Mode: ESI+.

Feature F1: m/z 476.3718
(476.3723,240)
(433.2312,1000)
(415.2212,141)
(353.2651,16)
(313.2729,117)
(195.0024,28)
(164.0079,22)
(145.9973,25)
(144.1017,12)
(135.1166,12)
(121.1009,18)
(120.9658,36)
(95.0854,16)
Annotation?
Ion formula probably C29H50NO4+. The call may need more than this one scan. Some main peaks are unassigned, so the spectrum may be mixed. Observed at 18.6 min.

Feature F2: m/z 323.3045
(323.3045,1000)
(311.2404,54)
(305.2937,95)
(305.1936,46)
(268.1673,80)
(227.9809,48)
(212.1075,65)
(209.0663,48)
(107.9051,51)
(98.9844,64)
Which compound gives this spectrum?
Ion formula probably C20H39N2O+. Observed at 18.8 min.

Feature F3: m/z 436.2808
(436.2811,260) precursor
(418.2696,63) C21H41NO5P+
(398.9099,16)
(393.2385,157) C19H38O6P+
(362.2439,43) C18H37NO4P+
(313.2725,123) C19H37O3+
(282.2784,623) C18H36NO+
(264.2677,190) C18H34N+
(239.2364,148) C16H31O+
(198.0533,22)
(180.0402,29)
(167.0038,16)
(155.0099,1000) C3H8O5P+
(151.1479,23)
(137.1321,28)
(132.0535,16)
(124.9999,17)
(123.1165,38)
(109.1010,58) C8H13+
(98.9840,106) H4O4P+
(97.1012,31)
(95.0854,83) C7H11+
Identity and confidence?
Tentatively the lipid LPE O-16:2 (C21H42NO6P, [M+H]+). Estimated probability 0.69. Observed at 18.8 min.

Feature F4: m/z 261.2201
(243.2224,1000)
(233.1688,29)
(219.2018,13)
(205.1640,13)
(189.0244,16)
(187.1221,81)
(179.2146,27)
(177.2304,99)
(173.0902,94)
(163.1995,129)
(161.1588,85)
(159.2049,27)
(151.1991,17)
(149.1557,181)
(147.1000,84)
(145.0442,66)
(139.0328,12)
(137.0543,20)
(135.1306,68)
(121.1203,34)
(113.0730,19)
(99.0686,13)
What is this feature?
Composition C18H29O+; not identified further. This scan alone may not settle the call. Some main peaks are unassigned, so the spectrum may be mixed. Observed at 18.8 min.

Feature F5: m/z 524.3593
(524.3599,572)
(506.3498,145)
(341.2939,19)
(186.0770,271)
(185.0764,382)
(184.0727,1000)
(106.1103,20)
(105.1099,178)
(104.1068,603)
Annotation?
Composition C26H53NO7P+; not identified further. The selected precursor is its M+2 isotope peak. Estimated probability 0.91. Observed at 18.9 min.

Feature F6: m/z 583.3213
(498.2583,48)
(437.1987,99)
(399.0120,39)
(341.3039,272) C21H41O3+
(231.1454,38)
(184.0731,86)
(170.2121,34)
(155.0097,1000) C3H8O5P+
(133.0874,31)
(121.0326,28)
(121.0284,29)
(109.1007,91) C8H13+
(99.0436,31)
(98.9840,349) H4O4P+
(97.1008,39)
(95.0853,128) C7H11+
(91.8678,31)
Best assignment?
Likely the lipid LPI 18:0 (C27H53O12P, [M+H-H2O]+). Estimated probability 0.78. Observed at 19.0 min.

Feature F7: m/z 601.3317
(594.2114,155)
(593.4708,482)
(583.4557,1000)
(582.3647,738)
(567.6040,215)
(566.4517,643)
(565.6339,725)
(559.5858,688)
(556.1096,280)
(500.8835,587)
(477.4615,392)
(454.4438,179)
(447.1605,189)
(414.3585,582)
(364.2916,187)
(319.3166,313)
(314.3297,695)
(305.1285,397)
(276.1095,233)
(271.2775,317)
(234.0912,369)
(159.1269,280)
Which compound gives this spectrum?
Ion formula probably C27H54O12P+. Another ion of the same compound would help confirm this. Observed at 19.1 min.

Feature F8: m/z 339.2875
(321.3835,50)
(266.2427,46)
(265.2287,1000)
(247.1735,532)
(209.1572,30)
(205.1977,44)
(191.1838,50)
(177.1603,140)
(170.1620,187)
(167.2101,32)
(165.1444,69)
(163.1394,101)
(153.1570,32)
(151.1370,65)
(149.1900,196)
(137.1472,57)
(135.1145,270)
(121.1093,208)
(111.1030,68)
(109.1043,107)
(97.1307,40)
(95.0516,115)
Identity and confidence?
Composition C21H39O3+; not identified further. This scan alone may not settle the call. Some main peaks are unassigned, so the spectrum may be mixed. Observed at 19.2 min.

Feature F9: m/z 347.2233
(347.2241,1000) precursor
(330.1975,889) C21H29ClN+
(295.2287,25)
(294.2210,9)
(264.1508,913) C16H23ClN+
(208.2055,117) C14H26N+
(207.0804,21)
(206.0727,497) C12H13ClN+
(191.0620,10)
(171.1039,20)
(170.0960,152) C12H12N+
(163.0306,10)
(142.1587,42) C9H20N+
(125.0148,13)
(109.1009,10)
(95.0854,11)
What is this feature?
Ion formula probably C21H32ClN2+. Estimated probability 0.66. Observed at 19.3 min.

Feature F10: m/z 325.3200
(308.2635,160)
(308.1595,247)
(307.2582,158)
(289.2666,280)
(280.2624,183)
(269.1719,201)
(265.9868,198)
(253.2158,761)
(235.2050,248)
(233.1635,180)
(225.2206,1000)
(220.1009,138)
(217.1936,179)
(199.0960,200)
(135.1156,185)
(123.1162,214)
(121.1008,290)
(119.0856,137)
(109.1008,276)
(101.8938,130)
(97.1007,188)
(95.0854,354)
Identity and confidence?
Ion formula probably C20H41N2O+. This scan alone may not settle the call. Observed at 19.3 min.

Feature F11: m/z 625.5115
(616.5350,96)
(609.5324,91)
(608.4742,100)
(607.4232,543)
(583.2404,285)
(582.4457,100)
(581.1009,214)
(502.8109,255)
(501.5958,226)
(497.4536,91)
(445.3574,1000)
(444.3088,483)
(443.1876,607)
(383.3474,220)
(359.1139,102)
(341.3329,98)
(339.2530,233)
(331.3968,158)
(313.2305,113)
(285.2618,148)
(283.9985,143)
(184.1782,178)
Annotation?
Ion formula probably C36H69N2O6+. Another ion of the same compound would help confirm this. Some main peaks are unassigned, so the spectrum may be mixed. Observed at 19.4 min.

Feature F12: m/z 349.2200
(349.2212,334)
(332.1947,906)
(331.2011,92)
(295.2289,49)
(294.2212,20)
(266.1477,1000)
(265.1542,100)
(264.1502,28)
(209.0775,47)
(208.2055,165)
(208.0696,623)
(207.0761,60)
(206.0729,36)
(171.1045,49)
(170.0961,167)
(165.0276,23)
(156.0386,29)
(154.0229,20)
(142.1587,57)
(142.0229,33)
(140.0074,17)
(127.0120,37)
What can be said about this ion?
Precursor loses NH3 to 332.1947. Fragments with one fitting formula: 142.1587 C9H20N+. No formula scored well. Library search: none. Observed at 19.4 min.

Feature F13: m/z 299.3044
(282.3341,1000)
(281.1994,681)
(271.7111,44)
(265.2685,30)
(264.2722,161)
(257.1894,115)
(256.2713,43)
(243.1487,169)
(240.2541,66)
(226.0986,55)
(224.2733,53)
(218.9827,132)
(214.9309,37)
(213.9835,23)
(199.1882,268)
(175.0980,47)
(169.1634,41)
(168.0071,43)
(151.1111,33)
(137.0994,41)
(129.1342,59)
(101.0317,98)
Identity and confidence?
Ion formula probably C18H39N2O+. This scan alone may not settle the call. Some main peaks are unassigned, so the spectrum may be mixed. Observed at 19.5 min.

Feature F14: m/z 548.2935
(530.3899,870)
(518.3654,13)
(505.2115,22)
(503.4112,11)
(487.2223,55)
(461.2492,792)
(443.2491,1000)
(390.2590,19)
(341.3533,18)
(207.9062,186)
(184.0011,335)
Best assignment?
Composition C24H48NNaO9P+; not identified further. This scan alone may not settle the call. Observed at 19.5 min.

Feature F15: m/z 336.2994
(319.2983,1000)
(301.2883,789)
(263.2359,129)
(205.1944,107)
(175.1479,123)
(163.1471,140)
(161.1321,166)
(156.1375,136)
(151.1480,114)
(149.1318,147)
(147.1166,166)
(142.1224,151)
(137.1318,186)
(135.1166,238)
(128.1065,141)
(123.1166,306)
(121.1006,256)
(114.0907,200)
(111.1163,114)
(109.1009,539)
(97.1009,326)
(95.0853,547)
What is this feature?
Fragments with one fitting formula: 163.1471 C12H19+, 161.1321 C12H17+, 151.1480 C11H19+, 149.1318 C11H17+, 147.1166 C11H15+, 142.1224 C8H16NO+, 137.1318 C10H17+, 135.1166 C10H15+, 123.1166 C9H15+, 121.1006 C9H13+, 111.1163 C8H15+, 109.1009 C8H13+, 97.1009 C7H13+, 95.0853 C7H11+. No formula scored well. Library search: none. Observed at 19.5 min.

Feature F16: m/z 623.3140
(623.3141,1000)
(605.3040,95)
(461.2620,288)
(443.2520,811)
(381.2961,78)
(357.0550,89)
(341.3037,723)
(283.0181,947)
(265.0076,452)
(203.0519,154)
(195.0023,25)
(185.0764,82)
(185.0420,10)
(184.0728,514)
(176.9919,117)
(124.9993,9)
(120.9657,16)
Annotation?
Precursor loses H2O to 605.3040, C6H10O5 to 461.2620, C6H12O6 to 443.2520. No formula scored well. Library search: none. Observed at 19.6 min.

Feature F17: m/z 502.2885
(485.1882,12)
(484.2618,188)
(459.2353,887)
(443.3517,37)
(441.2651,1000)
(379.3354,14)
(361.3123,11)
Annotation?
Composition C23H46NNaO7P+; not identified further. This scan alone may not settle the call. Observed at 19.6 min.

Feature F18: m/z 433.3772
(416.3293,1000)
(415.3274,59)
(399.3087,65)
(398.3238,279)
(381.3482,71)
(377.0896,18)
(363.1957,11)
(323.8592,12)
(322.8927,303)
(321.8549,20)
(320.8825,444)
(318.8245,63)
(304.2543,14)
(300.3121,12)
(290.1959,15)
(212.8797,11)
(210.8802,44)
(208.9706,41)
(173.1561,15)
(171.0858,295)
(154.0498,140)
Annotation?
Ion formula probably C27H49N2O2+. This scan alone may not settle the call. Some main peaks are unassigned, so the spectrum may be mixed. Observed at 19.7 min.

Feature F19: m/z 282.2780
(282.2786,1000) precursor
(265.2522,321) C18H33O+
(247.2415,474) C18H31+
(177.1633,131)
(163.1477,185)
(149.1321,280) C11H17+
(142.1222,135) C8H16NO+
(139.1113,146) C9H15O+
(135.1165,360) C10H15+
(128.1066,228) C7H14NO+
(125.0958,161) C8H13O+
(123.1166,127) C9H15+
(121.1009,268) C9H13+
(114.0911,323) C6H12NO+
(111.1167,267) C8H15+
(111.0802,177) C7H11O+
(109.1010,240) C8H13+
(107.0853,152) C8H11+
(100.0755,215) C5H10NO+
(97.1010,478) C7H13+
(97.0647,154) C6H9O+
(95.0854,296) C7H11+
Annotation?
Tentatively the lipid FA 18:1 amide (C18H35NO, [M+H]+). Estimated probability 0.53. Observed at 19.7 min.

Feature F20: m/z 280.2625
(280.2629,1000) precursor
(263.2368,695) C18H31O+
(245.2260,548) C18H29+
(221.2259,65) C16H29+
(179.1789,66) C13H23+
(175.1476,72)
(165.1633,81) C12H21+
(163.1476,80) C12H19+
(161.1321,78)
(151.1478,62) C11H19+
(149.1321,91) C11H17+
(147.1165,84) C11H15+
(137.1320,72) C10H17+
(135.1165,86) C10H15+
(133.1009,85) C10H13+
(128.1066,78) C7H14NO+
(123.1165,111) C9H15+
(121.1009,85) C9H13+
(114.0911,80) C6H12NO+
(109.1009,156) C8H13+
(97.1010,78) C7H13+
(95.0854,172) C7H11+
Annotation?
Likely the lipid FA 18:2 amide (C18H33NO, [M+H]+). Estimated probability 0.71. Observed at 19.8 min.

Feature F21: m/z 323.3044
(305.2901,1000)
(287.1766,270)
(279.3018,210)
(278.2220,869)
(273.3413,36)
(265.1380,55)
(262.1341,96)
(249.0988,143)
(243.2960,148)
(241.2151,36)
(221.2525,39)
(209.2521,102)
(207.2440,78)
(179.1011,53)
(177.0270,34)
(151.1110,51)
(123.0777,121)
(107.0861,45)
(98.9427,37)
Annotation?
Ion formula probably C20H39N2O+. This scan alone may not settle the call. Some main peaks are unassigned, so the spectrum may be mixed. Observed at 19.9 min.

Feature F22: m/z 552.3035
(552.3041,26) precursor
(509.2622,1000) C25H43NaO7P+
(491.2523,178) C25H41NaO6P+
(429.2963,55)
(411.2851,55) C25H40NaO3+
(389.3042,102) C25H41O3+
(195.0023,61) C3H9NaO6P+
(176.9919,29)
(164.0079,20)
(145.9973,32)
(120.9658,57)
What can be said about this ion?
Tentatively the lipid LPE 22:4 (C27H48NO7P, [M+Na]+). Estimated probability 0.57. Observed at 19.9 min.

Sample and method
Organism: Mus musculus
MS platform: LTQ Orbitrap Velos
Preparation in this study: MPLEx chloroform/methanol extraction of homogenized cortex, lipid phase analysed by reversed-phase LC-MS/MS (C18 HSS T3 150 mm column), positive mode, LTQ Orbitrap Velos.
Strain: C57BL/6J
Treatment: West Nile virus E218A mutant
Method: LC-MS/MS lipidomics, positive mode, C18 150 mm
Extract: MPLEx chloroform/methanol, lipid phase
Time: 2 days
Material: brain cortex
Data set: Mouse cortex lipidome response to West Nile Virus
